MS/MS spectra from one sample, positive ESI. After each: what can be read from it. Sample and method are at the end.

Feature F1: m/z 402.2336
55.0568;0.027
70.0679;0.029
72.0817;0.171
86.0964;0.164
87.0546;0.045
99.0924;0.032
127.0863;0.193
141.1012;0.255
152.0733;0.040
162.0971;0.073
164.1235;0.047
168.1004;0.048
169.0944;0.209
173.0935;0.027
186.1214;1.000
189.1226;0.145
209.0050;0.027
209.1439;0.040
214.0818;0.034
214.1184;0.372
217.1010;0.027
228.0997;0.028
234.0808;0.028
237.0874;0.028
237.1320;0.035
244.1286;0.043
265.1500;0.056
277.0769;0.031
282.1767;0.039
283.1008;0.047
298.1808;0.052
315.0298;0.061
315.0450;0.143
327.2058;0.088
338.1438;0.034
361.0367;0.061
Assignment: Best ion formula, uncertain: C17H32N5O6+. It comes off at 3.5 min.
Assigned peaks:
  m/z 72.0817 C4H10N+
  m/z 86.0964 C5H12N+
  m/z 87.0546 C3H7N2O+
  m/z 127.0863 C6H11N2O+
  m/z 214.1184 C9H16N3O3+
  m/z 244.1286 C10H18N3O4+
  m/z 265.1500 C9H21N4O5+

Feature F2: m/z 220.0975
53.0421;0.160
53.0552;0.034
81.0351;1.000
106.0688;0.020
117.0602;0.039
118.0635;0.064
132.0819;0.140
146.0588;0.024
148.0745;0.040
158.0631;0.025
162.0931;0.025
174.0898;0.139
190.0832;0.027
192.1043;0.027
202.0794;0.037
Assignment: Best ion formula, uncertain: C12H14NO3+. This ion alone may not settle the call. Much of the strong signal is not assigned to this ion. It comes off at 3.4 min.

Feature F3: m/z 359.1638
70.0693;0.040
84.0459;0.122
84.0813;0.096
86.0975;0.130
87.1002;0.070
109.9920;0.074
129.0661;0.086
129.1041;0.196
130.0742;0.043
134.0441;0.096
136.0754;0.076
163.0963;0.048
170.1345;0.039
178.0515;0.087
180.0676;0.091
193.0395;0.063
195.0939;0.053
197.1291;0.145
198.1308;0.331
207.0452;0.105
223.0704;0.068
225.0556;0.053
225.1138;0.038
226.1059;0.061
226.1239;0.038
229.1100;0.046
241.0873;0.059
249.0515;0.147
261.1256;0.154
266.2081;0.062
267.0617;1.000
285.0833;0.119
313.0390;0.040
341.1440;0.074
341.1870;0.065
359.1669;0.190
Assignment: Best ion formula, uncertain: C15H24N3O7+. What was isolated is the M+1 isotope of that ion. It comes off at 3.5 min.

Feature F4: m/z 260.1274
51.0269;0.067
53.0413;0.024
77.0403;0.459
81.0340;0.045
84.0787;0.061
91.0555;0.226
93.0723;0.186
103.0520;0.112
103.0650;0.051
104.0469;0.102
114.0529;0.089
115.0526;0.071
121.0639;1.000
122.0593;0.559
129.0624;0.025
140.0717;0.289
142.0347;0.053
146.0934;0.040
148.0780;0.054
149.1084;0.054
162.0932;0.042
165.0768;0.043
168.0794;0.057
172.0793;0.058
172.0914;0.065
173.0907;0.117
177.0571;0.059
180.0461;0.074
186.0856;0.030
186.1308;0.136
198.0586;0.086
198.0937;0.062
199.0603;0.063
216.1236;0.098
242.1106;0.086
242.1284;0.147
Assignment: Ion C15H18NO3+, likely [M+H]+ of C15H17NO3; structure open. It comes off at 3.4 min.

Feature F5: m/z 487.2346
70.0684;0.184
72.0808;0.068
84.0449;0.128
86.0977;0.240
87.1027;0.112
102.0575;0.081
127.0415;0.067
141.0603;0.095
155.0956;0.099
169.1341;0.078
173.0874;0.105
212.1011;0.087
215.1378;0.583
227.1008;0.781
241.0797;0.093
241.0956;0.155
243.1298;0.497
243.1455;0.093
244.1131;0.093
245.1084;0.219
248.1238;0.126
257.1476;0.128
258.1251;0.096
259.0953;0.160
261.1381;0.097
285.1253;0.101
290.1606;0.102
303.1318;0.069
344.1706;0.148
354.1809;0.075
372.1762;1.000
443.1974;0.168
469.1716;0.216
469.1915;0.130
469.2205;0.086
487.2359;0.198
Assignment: Fragments with one fitting formula: 86.0977 C5H12N+, 84.0449 C4H6NO+, 72.0808 C4H10N+. No formula scored well. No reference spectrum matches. It comes off at 3.5 min.

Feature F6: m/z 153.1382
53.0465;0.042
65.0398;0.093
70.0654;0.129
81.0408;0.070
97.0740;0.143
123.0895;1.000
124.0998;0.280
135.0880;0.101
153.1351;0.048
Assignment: The ion is C9H17N2+. May be an in-source fragment. Much of the strong signal is not assigned to this ion. It comes off at 3.5 min.

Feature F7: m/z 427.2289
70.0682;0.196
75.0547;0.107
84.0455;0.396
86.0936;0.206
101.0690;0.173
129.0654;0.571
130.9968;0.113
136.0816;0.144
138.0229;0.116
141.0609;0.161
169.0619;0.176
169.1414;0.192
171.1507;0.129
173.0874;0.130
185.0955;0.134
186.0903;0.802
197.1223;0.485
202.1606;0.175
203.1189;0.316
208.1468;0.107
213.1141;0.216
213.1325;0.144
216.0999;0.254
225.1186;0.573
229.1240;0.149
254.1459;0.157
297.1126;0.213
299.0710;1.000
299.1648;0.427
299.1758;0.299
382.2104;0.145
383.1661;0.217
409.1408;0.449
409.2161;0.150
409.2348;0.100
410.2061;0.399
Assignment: Precursor loses NH3 to 410.2061, CH3NO to 382.2104. Fragments with one fitting formula: 171.1507 C9H19N2O+, 84.0455 C4H6NO+, 75.0547 C2H7N2O+. No formula scored well. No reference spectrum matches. It comes off at 3.5 min.

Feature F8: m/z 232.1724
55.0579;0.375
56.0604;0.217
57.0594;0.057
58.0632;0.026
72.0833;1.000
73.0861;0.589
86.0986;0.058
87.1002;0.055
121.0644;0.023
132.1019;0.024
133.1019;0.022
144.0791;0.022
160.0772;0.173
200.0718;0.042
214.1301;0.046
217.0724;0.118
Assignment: Best ion formula, uncertain: C11H23N2O3+. What was isolated is the M+1 isotope of that ion. It comes off at 3.5 min.

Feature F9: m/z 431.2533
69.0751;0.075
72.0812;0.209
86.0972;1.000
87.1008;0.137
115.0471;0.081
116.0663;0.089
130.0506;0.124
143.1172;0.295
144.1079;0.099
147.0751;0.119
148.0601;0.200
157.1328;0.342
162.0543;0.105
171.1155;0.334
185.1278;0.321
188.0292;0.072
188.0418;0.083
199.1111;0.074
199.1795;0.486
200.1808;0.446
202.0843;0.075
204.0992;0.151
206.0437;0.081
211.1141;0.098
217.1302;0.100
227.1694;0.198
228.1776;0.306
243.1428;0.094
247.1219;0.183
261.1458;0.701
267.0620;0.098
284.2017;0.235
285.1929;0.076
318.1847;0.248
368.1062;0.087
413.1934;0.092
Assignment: Fragments with one fitting formula: 130.0506 C5H8NO3+, 86.0972 C5H12N+, 72.0812 C4H10N+. No formula scored well. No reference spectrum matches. It comes off at 3.5 min.

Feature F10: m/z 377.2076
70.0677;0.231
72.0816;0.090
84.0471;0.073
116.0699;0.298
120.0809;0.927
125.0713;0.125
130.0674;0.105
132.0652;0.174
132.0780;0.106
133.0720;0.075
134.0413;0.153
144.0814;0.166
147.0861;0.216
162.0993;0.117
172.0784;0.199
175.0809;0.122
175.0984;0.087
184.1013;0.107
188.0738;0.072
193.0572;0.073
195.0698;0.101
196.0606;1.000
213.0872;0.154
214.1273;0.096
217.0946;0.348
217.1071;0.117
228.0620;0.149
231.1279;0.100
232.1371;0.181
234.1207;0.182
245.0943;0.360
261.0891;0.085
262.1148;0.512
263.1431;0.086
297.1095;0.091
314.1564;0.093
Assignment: Fragments with one fitting formula: 144.0814 C10H10N+, 132.0652 C5H10NO3+, 120.0809 C8H10N+, 116.0699 C5H10NO2+, 72.0816 C4H10N+. No formula scored well. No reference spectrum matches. It comes off at 3.5 min.

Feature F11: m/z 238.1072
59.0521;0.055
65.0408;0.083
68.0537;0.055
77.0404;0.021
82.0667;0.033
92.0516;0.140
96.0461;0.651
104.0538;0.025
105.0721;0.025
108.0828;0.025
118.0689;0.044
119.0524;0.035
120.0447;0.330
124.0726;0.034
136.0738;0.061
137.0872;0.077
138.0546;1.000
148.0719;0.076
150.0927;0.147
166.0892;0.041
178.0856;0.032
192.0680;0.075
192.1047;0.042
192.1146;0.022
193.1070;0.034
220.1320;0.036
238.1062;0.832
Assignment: Ion C12H16NO4+, likely [M+H]+ of C12H15NO4; structure open. It comes off at 3.4 min.
Assigned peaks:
  m/z 120.0447 C7H6NO+
  m/z 138.0546 C7H8NO2+
  m/z 150.0927 C9H12NO+ (C3H4O3 lost)
  m/z 238.1062 C12H16NO4+ (precursor)

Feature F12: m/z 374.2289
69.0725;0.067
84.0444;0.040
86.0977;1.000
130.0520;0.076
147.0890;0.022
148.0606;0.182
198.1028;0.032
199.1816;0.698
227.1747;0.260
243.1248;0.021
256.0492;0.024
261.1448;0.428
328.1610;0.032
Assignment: [M+H]+ of C17H31N3O6; a weak lead is Ile-Ile-Glu, CCC(C)C(N)C(=O)NC(C(=O)NC(CCC(=O)O)C(=O)O)C(C)CC or something close to it. It comes off at 3.4 min.
Chance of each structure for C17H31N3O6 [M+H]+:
  Ile-Ile-Glu, CCC(C)C(N)C(=O)NC(C(=O)NC(CCC(=O)O)C(=O)O)C(C)CC: 8%
  Leu-Leu-Glu, CC(C)CC(N)C(=O)NC(CC(C)C)C(=O)NC(CCC(=O)O)C(=O)O: 8%
  Ile-Leu-Glu, CCC(C)C(N)C(=O)NC(CC(C)C)C(=O)NC(CCC(=O)O)C(=O)O: 7%
  Leu-Ile-Glu, CCC(C)C(NC(=O)C(N)CC(C)C)C(=O)NC(CCC(=O)O)C(=O)O: 5%
  other: 72%
Assigned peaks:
  m/z 84.0444 C4H6NO+
  m/z 86.0977 C5H12N+
  m/z 148.0606 C5H10NO4+
  m/z 199.1816 C11H23N2O+
  m/z 227.1747 C12H23N2O2+
  m/z 261.1448 C11H21N2O5+

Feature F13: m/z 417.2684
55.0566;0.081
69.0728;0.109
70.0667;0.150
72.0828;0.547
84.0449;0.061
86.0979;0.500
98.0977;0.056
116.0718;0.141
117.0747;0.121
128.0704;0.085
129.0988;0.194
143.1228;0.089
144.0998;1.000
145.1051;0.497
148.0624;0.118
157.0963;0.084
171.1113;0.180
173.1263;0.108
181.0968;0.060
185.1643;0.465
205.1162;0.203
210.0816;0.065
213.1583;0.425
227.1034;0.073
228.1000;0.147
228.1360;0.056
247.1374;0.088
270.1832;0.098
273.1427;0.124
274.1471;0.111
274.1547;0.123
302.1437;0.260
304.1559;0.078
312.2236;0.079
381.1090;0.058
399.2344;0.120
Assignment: Fragments with one fitting formula: 116.0718 C5H10NO2+, 98.0977 C6H12N+, 84.0449 C4H6NO+. No formula scored well. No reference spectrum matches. It comes off at 3.5 min.

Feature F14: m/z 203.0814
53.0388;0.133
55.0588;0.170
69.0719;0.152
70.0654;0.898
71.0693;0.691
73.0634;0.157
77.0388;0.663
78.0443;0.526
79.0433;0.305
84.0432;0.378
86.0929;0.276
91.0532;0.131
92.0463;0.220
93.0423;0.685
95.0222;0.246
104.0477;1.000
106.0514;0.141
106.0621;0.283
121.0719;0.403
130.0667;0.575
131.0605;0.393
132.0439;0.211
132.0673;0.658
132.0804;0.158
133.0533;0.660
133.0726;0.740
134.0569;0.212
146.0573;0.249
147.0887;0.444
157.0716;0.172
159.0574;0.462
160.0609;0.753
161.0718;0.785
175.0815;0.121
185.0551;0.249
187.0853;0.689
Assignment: Precursor loses C2H2O to 161.0718. Fragments with one fitting formula: 131.0605 C8H7N2+, 77.0388 C6H5+, 70.0654 C4H8N+, 53.0388 C4H5+. No formula scored well. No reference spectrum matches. It comes off at 3.4 min.

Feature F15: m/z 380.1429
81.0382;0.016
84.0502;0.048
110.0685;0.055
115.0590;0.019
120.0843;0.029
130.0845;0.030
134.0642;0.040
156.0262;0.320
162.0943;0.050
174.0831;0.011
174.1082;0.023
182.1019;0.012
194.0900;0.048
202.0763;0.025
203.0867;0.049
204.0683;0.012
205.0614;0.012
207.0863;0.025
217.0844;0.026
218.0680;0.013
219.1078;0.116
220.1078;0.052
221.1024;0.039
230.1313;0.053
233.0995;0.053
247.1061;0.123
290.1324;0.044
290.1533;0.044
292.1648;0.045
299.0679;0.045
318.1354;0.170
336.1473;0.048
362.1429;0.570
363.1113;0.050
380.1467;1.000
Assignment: The ion is C15H23N3NaO7+. This ion alone may not settle the call. It comes off at 3.4 min.

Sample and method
Source given for the study: vinegar
Instrument: Agilent 5977B,  TripleTOF5600
Sample metadata: material: commercial vinegar
Data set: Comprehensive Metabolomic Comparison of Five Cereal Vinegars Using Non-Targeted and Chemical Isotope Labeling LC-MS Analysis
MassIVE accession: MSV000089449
